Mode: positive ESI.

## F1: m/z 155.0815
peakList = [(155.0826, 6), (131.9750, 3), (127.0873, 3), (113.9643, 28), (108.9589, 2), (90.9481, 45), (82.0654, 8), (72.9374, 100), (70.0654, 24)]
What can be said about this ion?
Ion formula probably C7H11N2O2+. Some main peaks are unassigned, so the spectrum may be mixed. Elutes at 350 s.

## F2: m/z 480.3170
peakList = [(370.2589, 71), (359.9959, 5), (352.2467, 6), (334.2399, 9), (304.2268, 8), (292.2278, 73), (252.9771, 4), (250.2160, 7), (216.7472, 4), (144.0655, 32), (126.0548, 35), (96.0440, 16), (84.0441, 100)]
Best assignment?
Ion formula probably C23H46NO9+. Another ion of the same compound would help confirm this. Confidence 0.72. Elutes at 350 s.

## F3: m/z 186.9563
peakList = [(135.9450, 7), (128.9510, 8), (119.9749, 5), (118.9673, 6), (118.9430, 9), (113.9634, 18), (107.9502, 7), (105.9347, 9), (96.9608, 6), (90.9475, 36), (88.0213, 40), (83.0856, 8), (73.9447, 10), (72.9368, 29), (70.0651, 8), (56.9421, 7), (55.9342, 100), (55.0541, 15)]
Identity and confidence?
Likely inorganic or metal-containing ion. Confidence 0.80. Elutes at 350 s.

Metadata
Species: Amycolatopsis japonicum
Instrument: Orbitrap ID-X
Preparation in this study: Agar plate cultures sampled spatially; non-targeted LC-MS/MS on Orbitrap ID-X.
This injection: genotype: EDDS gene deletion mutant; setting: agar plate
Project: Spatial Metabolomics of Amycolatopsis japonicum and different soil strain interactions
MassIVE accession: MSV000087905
